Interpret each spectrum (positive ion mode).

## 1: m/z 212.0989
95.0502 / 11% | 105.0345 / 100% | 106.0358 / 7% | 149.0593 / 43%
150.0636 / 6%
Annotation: [M+H]+ of C11H14O4; best candidate, uncertain: 2-(2-Hydroxyethoxy)ethyl benzoate, O=C(OCCOCCO)c1ccccc1. The selected precursor is its M+1 isotope peak. Retention 2.6 min.

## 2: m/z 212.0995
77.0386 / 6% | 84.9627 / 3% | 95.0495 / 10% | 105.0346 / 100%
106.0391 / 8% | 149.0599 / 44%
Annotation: Likely 2-(2-Hydroxyethoxy)ethyl benzoate, O=C(OCCOCCO)c1ccccc1 (C11H14O4, [M+H]+). Class: Benzene and substituted derivatives. The selected precursor is its M+1 isotope peak. Retention 2.1 min.

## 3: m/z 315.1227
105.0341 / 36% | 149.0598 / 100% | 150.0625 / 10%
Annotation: Main product ions: 149.0598 C9H9O2+, 105.0341 C7H5O+. [M+H]+ of C18H18O5; best candidate, uncertain: Diethylene glycol dibenzoate, O=C(OCCOCCOC(=O)c1ccccc1)c1ccccc1. Retention 0.0 min.
Candidates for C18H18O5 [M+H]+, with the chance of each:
Diethylene glycol dibenzoate, O=C(OCCOCCOC(=O)c1ccccc1)c1ccccc1 (56%)
something else (44%)

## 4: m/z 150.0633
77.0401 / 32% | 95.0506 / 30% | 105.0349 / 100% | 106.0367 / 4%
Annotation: The ion is C9H9O2+. The selected precursor is its M+1 isotope peak. Retention 0.7 min.

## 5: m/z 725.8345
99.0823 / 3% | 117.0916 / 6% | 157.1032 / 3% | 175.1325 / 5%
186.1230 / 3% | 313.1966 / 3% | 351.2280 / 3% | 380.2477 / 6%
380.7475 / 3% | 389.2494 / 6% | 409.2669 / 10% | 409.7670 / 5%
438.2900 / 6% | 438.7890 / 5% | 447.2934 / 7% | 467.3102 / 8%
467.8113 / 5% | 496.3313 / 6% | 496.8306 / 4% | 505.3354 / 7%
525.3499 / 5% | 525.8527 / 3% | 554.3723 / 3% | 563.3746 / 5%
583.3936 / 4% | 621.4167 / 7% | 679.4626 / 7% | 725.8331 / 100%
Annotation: Small ions: 99.0823 C6H11O+. Retention 9.6 min.

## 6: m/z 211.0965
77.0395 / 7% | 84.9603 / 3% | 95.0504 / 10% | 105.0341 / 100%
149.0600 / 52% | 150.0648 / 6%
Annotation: Fragment formulas: 149.0600 C9H9O2+, 105.0341 C7H5O+, 95.0504 C6H7O+, 77.0395 C6H5+. Likely 2-(2-Hydroxyethoxy)ethyl benzoate, O=C(OCCOCCO)c1ccccc1 (C11H14O4, [M+H]+). Class: Benzene and substituted derivatives. Retention 0.0 min.
Candidates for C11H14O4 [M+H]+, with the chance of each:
2-(2-Hydroxyethoxy)ethyl benzoate, O=C(OCCOCCO)c1ccccc1 (75%)
something else (25%)

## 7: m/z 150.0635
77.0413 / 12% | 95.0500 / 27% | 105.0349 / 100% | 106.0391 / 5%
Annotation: The ion is C9H9O2+. The selected precursor is its M+1 isotope peak. Retention 0.7 min.

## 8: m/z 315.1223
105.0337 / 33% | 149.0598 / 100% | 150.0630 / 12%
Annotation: Peaks explained: 149.0598 C9H9O2+, 105.0337 C7H5O+. [M+H]+ of C18H18O5; best candidate, uncertain: Diethylene glycol dibenzoate, O=C(OCCOCCOC(=O)c1ccccc1)c1ccccc1. Retention 4.8 min.
Candidates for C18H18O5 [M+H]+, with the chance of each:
Diethylene glycol dibenzoate, O=C(OCCOCCOC(=O)c1ccccc1)c1ccccc1 (56%)
something else (44%)

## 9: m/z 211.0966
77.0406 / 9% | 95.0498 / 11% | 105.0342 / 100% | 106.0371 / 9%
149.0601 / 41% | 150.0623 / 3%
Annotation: Peaks explained: 149.0601 C9H9O2+, 105.0342 C7H5O+, 95.0498 C6H7O+, 77.0406 C6H5+. Likely 2-(2-Hydroxyethoxy)ethyl benzoate, O=C(OCCOCCO)c1ccccc1 (C11H14O4, [M+H]+). Class: Benzene and substituted derivatives. Retention 1.6 min.
Candidates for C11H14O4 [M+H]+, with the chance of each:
2-(2-Hydroxyethoxy)ethyl benzoate, O=C(OCCOCCO)c1ccccc1 (75%)
something else (25%)

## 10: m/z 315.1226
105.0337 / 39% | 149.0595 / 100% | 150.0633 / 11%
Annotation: Peaks explained: 149.0595 C9H9O2+, 105.0337 C7H5O+. [M+H]+ of C18H18O5; best candidate, uncertain: Diethylene glycol dibenzoate, O=C(OCCOCCOC(=O)c1ccccc1)c1ccccc1. Retention 1.6 min.
Candidates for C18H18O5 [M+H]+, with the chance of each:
Diethylene glycol dibenzoate, O=C(OCCOCCOC(=O)c1ccccc1)c1ccccc1 (56%)
something else (44%)

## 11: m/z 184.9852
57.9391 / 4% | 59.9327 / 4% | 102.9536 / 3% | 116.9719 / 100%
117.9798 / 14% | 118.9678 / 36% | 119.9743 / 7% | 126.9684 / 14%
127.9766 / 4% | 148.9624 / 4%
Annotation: Likely inorganic or metal-containing ion. Retention 10.4 min.

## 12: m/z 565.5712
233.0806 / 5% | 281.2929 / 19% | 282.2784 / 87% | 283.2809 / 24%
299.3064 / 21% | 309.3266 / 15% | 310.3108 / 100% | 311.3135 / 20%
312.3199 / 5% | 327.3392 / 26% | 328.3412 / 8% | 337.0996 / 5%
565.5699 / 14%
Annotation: Main product ions: 310.3108 C20H40NO+, 282.2784 C18H36NO+. [M+H]+ of C36H72N2O2; probably N-[2-(hexadecanoylamino)ethyl]octadecanamide, CCCCCCCCCCCCCCCCCC(=O)NCCNC(=O)CCCCCCCCCCCCCCC or a near isomer. Class: Fatty Acyls. Retention 9.1 min.
Candidates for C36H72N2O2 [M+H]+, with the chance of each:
N-[2-(hexadecanoylamino)ethyl]octadecanamide, CCCCCCCCCCCCCCCCCC(=O)NCCNC(=O)CCCCCCCCCCCCCCC (73%)
something else (27%)

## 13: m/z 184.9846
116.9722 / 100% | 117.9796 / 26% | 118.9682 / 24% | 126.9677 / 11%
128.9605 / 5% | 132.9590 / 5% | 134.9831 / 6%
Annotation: Likely inorganic or metal-containing ion. Retention 9.7 min.

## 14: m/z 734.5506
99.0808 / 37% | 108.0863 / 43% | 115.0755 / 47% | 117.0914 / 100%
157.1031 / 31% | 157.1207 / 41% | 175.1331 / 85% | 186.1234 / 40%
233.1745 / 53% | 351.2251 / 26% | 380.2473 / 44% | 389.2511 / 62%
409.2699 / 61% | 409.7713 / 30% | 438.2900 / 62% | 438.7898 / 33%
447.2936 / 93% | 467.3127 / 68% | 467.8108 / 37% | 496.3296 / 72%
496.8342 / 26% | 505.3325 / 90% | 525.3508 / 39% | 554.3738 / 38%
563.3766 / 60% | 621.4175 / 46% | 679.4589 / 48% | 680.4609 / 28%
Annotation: No confident match or formula. Retention 10.4 min.

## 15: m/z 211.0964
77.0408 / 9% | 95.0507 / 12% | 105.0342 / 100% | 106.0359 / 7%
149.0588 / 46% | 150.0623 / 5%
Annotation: Peaks explained: 149.0588 C9H9O2+, 105.0342 C7H5O+, 95.0507 C6H7O+. Likely 2-(2-Hydroxyethoxy)ethyl benzoate, O=C(OCCOCCO)c1ccccc1 (C11H14O4, [M+H]+). Class: Benzene and substituted derivatives. Retention 0.6 min.
Candidates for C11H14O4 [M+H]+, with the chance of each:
2-(2-Hydroxyethoxy)ethyl benzoate, O=C(OCCOCCO)c1ccccc1 (75%)
something else (25%)

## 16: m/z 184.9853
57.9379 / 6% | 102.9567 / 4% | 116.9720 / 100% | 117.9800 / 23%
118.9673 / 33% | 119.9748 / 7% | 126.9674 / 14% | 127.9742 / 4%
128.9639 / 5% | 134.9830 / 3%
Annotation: Likely inorganic or metal-containing ion. Retention 10.5 min.

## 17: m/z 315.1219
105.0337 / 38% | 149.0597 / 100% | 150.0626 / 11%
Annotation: Likely Diethylene glycol dibenzoate, O=C(OCCOCCOC(=O)c1ccccc1)c1ccccc1 (C18H18O5, [M+H]+). A better scan would help confirm this. Retention 1.1 min.
Candidates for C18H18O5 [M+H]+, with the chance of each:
Diethylene glycol dibenzoate, O=C(OCCOCCOC(=O)c1ccccc1)c1ccccc1 (83%)
something else (17%)

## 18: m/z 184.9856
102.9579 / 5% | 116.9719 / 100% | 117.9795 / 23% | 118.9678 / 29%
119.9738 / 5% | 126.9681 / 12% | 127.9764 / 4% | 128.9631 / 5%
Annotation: Likely inorganic or metal-containing ion. Retention 10.6 min.

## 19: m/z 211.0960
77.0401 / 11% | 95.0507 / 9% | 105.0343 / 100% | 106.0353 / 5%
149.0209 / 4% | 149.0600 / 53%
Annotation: Fragment formulas: 149.0600 C9H9O2+, 105.0343 C7H5O+. Likely 2-(2-Hydroxyethoxy)ethyl benzoate, O=C(OCCOCCO)c1ccccc1 (C11H14O4, [M+H]+). Retention 4.0 min.
Candidates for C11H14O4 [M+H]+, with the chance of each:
2-(2-Hydroxyethoxy)ethyl benzoate, O=C(OCCOCCO)c1ccccc1 (74%)
something else (26%)

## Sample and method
MS platform: maXis
Study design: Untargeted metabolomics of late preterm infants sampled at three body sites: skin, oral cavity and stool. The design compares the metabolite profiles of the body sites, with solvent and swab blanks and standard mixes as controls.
Method: C18 RP-UPLC maXis Impact positive mode
Run type: blank
Tags: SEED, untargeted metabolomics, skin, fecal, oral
